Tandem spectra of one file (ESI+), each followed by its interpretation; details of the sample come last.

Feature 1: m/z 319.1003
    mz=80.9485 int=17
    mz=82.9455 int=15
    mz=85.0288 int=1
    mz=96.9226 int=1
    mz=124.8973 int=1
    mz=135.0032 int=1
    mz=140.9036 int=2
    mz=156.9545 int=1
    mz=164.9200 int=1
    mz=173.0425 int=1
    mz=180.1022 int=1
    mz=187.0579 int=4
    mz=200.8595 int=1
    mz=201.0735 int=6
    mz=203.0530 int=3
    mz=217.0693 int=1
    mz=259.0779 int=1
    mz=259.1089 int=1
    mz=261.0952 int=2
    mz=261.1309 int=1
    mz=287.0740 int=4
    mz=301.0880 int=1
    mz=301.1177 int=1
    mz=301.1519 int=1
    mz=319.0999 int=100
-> Mass differences fit CH4O to 287.0740, C5H8O4 to 187.0579. Formula: undetermined. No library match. Retention time: 50 s.

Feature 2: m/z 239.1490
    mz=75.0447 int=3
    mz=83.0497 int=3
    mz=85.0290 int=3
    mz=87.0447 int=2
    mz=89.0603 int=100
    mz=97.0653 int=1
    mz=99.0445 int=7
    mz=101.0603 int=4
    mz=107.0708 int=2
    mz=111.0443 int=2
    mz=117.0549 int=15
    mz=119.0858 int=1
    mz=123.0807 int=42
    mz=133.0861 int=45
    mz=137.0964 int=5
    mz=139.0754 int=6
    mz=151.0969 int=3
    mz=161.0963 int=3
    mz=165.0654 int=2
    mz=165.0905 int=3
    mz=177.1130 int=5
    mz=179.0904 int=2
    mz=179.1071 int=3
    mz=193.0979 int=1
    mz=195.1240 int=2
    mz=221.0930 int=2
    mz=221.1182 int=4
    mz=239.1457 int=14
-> [M+H]+ of C10H22O6; best candidate, uncertain: pentaethylene glycol, OCCOCCOCCOCCOCCO. Retention time: 58 s.
Candidates for C10H22O6 [M+H]+, with the chance of each: pentaethylene glycol, OCCOCCOCCOCCOCCO, p=0.60; something else, p=0.40

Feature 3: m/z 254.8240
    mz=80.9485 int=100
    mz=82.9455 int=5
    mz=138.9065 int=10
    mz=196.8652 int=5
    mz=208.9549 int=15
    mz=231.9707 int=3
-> Likely inorganic or metal-containing ion. Retention time: 45 s.

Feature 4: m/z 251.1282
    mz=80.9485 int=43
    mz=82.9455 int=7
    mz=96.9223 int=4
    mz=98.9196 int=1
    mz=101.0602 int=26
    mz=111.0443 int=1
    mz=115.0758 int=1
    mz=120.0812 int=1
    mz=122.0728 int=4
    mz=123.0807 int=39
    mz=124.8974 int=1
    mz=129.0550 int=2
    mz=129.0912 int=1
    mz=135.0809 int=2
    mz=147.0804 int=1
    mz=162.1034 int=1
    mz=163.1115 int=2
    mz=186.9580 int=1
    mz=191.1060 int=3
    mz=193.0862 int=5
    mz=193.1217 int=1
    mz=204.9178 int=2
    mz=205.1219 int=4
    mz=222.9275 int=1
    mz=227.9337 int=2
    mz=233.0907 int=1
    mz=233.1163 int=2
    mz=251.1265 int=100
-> Small ions: 129.0550 C6H9O3+, 101.0602 C5H9O2+. Formula: undetermined. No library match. Retention time: 41 s.

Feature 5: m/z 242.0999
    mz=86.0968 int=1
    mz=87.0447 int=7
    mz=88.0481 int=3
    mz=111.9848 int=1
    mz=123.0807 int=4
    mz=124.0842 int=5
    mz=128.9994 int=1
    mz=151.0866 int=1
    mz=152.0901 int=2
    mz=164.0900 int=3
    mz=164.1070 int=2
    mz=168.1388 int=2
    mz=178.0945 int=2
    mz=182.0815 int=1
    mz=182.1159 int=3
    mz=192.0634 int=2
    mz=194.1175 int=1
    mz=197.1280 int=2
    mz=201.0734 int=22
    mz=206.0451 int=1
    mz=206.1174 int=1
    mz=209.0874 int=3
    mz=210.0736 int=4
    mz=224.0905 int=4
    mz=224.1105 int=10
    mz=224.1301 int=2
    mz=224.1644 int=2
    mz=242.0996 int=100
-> Mass differences fit H2O to 224.0905, CH4O to 210.0736. Ion formula probably C9H17NNaO5+. Retention time: 59 s.

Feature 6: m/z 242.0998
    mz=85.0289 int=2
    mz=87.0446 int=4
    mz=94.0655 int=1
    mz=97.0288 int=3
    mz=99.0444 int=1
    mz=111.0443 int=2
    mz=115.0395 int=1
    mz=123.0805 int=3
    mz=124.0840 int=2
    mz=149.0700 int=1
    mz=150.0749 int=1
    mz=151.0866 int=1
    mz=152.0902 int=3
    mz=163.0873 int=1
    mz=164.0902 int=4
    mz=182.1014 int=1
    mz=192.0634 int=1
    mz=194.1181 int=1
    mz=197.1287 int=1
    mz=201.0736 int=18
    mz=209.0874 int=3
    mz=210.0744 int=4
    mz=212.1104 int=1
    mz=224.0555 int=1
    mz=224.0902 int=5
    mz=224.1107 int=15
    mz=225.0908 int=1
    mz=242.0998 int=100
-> Mass differences fit H2O to 224.0902, CH4O to 210.0744. Ion formula probably C9H17NNaO5+. Retention time: 53 s.

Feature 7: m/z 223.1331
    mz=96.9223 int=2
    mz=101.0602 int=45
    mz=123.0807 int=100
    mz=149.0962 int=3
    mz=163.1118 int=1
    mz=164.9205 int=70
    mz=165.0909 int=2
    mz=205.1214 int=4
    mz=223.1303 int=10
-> C13H19O3+; most likely C13H18O3 as [M+H]+. No structure assigned. Retention time: 48 s.

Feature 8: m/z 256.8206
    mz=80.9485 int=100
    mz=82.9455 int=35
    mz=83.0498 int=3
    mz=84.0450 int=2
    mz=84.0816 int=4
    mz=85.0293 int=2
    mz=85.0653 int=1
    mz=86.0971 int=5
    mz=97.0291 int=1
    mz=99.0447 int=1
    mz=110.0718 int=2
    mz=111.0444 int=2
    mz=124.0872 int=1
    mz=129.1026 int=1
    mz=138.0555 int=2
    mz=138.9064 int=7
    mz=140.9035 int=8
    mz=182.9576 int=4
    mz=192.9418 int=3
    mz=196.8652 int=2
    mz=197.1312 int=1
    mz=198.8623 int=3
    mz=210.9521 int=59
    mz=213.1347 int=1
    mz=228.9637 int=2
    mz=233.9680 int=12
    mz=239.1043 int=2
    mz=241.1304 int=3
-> Likely inorganic or metal-containing ion. Retention time: 37 s.

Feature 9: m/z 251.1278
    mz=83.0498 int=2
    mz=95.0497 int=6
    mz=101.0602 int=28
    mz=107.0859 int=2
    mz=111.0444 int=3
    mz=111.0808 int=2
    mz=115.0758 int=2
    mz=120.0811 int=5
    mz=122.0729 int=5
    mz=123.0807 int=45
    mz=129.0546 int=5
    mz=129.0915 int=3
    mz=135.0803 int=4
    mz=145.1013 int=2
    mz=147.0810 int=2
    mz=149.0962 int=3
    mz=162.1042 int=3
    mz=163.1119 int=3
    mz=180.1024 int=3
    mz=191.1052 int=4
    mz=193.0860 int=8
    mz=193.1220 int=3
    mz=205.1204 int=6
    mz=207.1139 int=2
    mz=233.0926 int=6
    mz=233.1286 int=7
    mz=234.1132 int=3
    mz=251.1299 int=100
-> Small ions: 129.0546 C6H9O3+, 111.0444 C6H7O2+, 101.0602 C5H9O2+, 95.0497 C6H7O+. Ranked ion formulas (unconfirmed): C14H19O4+ (score 0.86, explains 66%). If right, neutral C14H18O4, [M+H]+. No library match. Retention time: 66 s.

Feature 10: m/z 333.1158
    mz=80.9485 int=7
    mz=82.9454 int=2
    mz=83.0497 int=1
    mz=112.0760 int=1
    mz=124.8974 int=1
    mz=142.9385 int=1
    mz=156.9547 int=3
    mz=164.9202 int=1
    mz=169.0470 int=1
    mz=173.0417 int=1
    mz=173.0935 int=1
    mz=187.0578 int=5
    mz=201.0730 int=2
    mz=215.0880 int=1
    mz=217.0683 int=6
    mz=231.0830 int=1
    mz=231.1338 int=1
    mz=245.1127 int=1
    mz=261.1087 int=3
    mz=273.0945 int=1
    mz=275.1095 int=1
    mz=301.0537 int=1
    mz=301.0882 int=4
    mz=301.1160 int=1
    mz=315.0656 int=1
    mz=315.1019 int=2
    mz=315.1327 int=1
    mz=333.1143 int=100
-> Mass differences fit C6H10O4 to 187.0578. Small ions: 112.0760 C6H10NO+, 83.0497 C5H7O+. Formula: undetermined. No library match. Retention time: 51 s.

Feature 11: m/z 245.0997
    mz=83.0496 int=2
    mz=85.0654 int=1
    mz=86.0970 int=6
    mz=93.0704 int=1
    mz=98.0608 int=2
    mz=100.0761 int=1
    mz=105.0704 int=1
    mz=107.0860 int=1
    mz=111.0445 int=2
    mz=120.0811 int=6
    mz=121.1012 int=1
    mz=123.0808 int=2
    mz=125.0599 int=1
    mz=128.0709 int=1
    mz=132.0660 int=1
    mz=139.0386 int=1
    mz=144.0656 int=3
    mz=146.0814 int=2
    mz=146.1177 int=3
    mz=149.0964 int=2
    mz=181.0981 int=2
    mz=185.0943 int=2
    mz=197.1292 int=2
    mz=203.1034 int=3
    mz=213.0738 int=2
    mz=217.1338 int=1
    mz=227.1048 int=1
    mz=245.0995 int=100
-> Mass differences fit CH4O to 213.0738. Small ions: 128.0709 C6H10NO2+, 120.0811 C8H10N+, 98.0608 C5H8NO+, 86.0970 C5H12N+, 83.0496 C5H7O+. Often a marker: 120.0811 (phenylalanine immonium), 86.0970 (leucine or isoleucine immonium); isomers are possible. Formula: undetermined. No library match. Retention time: 67 s.

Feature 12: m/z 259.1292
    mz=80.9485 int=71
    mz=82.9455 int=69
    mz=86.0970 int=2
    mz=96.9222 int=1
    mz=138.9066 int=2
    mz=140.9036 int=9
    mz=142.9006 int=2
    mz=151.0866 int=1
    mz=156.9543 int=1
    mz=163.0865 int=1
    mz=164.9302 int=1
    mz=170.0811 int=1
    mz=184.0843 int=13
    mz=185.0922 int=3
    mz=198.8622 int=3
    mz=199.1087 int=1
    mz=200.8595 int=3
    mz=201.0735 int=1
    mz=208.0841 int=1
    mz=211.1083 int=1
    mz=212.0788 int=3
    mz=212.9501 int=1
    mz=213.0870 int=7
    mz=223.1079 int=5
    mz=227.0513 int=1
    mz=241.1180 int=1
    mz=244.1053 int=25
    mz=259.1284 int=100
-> C11H19N2O5+; most likely C11H18N2O5 as [M+H]+. No structure assigned. Retention time: 47 s.

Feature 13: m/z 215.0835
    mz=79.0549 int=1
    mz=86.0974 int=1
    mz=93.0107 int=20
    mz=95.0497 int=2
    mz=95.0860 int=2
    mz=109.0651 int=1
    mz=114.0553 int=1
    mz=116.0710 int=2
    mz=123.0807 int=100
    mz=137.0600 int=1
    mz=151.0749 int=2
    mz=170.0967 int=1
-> Ranked ion formulas (unconfirmed): C11H16ClO2+ (score 0.18, explains 77%). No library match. Retention time: 65 s.

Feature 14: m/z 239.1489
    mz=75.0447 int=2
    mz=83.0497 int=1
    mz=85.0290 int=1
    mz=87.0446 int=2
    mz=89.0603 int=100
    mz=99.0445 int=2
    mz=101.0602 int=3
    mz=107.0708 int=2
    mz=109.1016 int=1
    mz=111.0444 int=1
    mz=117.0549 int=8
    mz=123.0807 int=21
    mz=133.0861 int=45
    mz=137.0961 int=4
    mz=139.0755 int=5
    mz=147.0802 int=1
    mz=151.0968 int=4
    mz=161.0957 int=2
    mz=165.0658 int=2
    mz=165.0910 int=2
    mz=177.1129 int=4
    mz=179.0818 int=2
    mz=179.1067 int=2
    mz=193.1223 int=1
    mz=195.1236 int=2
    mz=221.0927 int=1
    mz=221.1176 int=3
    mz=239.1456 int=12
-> [M+H]+ of C10H22O6; best candidate, uncertain: pentaethylene glycol, OCCOCCOCCOCCOCCO. Retention time: 64 s.
Candidates for C10H22O6 [M+H]+, with the chance of each: pentaethylene glycol, OCCOCCOCCOCCOCCO, p=0.60; something else, p=0.40

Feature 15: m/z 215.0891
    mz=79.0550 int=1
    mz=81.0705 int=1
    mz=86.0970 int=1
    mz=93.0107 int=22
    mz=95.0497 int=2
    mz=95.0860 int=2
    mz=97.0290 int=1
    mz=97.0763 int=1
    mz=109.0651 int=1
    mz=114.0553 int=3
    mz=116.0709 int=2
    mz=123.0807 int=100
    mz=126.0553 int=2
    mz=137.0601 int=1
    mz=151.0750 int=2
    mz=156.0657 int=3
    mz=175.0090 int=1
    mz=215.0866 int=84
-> Ranked ion formulas (unconfirmed): C8H16NaO5+ (score 0.08, explains 51%). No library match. Retention time: 57 s.

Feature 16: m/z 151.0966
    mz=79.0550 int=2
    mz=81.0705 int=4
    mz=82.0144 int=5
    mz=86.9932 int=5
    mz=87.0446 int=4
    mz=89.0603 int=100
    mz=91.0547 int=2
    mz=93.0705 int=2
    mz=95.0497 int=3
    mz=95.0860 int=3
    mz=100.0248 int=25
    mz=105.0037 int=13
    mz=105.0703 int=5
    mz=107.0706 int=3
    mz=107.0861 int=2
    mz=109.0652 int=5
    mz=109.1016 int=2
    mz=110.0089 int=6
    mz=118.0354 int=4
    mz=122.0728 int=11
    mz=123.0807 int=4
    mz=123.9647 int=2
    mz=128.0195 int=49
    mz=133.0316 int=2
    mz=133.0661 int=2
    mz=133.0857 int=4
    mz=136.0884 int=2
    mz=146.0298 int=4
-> [M+H]+ of C6H14O4, probably Triethylene glycol, OCCOCCOCCO. Class: Organooxygen compounds. Retention time: 62 s.
Candidates for C6H14O4 [M+H]+, with the chance of each: Triethylene glycol, OCCOCCOCCO, p=0.80; something else, p=0.20

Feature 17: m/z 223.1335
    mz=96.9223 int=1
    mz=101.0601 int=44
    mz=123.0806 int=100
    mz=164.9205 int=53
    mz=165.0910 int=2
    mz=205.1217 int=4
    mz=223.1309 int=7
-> C13H19O3+; most likely C13H18O3 as [M+H]+. No structure assigned. Retention time: 40 s.

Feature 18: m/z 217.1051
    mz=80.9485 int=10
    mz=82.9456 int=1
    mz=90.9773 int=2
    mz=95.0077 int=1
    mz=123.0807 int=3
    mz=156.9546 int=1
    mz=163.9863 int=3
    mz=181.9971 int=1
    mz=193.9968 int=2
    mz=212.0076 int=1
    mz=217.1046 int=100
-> Likely inorganic or metal-containing ion. A better scan would help confirm this. Retention time: 40 s.

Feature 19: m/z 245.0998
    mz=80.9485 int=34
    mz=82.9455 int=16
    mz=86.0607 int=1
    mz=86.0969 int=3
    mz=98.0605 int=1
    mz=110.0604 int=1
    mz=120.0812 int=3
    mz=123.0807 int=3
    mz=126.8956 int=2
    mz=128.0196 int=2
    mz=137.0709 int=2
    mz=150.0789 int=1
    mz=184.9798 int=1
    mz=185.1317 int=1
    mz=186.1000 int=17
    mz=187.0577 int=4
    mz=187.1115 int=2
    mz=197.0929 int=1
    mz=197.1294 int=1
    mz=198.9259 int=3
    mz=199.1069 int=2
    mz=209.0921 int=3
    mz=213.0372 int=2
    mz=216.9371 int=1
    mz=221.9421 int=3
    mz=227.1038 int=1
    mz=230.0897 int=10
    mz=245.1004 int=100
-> Small ions: 137.0709 C7H9N2O+, 120.0812 C8H10N+, 86.0969 C5H12N+. Formula: undetermined. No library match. Retention time: 48 s.

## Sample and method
Source given for the study: environmental samples
MS platform: Q Exactive
Sample metadata: material: seawater dissolved organic matter; extract: PPL solid-phase extraction
Dataset: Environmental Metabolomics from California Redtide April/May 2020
